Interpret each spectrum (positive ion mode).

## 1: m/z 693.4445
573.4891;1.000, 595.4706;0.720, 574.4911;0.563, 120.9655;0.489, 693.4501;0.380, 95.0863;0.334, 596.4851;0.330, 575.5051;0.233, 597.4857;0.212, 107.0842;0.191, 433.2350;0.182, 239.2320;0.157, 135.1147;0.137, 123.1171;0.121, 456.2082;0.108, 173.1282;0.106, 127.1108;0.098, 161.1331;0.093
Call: Ion formula probably C37H67NaO8P+. Retention time: 627 s.

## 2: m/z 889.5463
539.2387;1.000 C32H33N3O5+•, 611.2480;0.985 C34H35N4O7+, 889.5518;0.580 C54H73N4O7+ (precursor), 593.2749;0.560 C35H37N4O5+, 551.2280;0.497 C32H31N4O5+, 610.2355;0.423, 612.2579;0.291 C34H36N4O7+•, 594.2781;0.238, 615.2597;0.230 C39H37NO6+•, 887.5657;0.212, 609.2694;0.208 C35H37N4O6+, 552.2294;0.148, 540.2430;0.132, 533.2676;0.130 C36H37O4+, 540.2754;0.105 C34H38NO5+, 886.5587;0.105, 592.2744;0.098, 579.2913;0.095
Call: Ion formula probably C54H73N4O7+. This spectrum alone may not be enough to confirm it. Retention time: 628 s.

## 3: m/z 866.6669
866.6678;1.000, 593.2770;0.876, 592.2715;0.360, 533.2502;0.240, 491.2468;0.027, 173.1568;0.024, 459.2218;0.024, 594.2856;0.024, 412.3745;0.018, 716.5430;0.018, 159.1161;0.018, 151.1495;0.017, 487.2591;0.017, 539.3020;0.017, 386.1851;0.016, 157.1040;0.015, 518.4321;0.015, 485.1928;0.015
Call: Composition C48H93NNaO10+; not identified further. This ion alone may not settle the call. Much of the strong signal is not assigned to this ion. Retention time: 632 s.

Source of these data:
Organism: Atta texana
Instrument: maXis
Setting: fungus garden layer A
Method: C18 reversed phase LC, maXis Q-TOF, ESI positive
Material: fungus garden
Extract: dichloromethane-methanol (2:1)
Dataset: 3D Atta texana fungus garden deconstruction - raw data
Tags: Atta texana, Fungus-growing Atta texana
